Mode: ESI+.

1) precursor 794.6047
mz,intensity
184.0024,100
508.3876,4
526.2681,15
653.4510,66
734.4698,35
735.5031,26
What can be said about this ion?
Tentative composition C46H85NO7P+. A better scan would help confirm this. Retention 21.6 min.

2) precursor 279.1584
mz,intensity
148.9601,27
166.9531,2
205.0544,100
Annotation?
Tentative composition C16H23O4+. Some main peaks are unassigned, so the spectrum may be mixed. Retention 21.6 min.

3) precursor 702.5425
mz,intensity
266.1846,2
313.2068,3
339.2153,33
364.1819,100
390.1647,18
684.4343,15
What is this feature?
Tentative composition C39H77NO7P+. Retention 21.7 min.

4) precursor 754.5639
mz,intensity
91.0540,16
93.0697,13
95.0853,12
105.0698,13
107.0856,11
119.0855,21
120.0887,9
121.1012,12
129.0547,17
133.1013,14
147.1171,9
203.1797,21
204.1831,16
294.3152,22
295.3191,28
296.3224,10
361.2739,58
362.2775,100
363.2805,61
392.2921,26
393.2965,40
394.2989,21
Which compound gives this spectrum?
Low-mass fragments fit 147.1171 C11H15+, 133.1013 C10H13+, 129.0547 C6H9O3+, 121.1012 C9H13+, 119.0855 C9H11+, 107.0856 C8H11+, 105.0698 C8H9+, 95.0853 C7H11+, 93.0697 C7H9+, 91.0540 C7H7+. Possible markers: 91.0540 (benzyl or tropylium). Retention 21.8 min.

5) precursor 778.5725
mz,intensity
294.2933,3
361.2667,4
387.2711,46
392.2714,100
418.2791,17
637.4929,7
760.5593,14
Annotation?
Composition C45H81NO7P+; not identified further. A better scan would help confirm this. (p = 0.96). Retention 21.9 min.

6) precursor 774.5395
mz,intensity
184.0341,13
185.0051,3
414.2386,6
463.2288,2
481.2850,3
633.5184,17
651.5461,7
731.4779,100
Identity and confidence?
Tentative composition C43H78NNaO7P+. A better scan would help confirm this. Some main peaks are unassigned, so the spectrum may be mixed. Retention 21.9 min.

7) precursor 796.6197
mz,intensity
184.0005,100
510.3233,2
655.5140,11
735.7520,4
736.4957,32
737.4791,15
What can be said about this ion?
A weak lead: PC 38:2, C46H88NO8P, [M+H-H2O]+. (p = 0.63). Retention 22.0 min.
Annotated peaks: 184.0005 = C3H7NO6P+

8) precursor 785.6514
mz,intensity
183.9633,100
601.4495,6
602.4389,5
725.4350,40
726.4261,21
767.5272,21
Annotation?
Tentative composition C45H90N2O6P+. Some main peaks are unassigned, so the spectrum may be mixed. Retention 22.0 min.

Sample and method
Organism or sample type: Homo sapiens
MS platform: LTQ Velos ETD
Sample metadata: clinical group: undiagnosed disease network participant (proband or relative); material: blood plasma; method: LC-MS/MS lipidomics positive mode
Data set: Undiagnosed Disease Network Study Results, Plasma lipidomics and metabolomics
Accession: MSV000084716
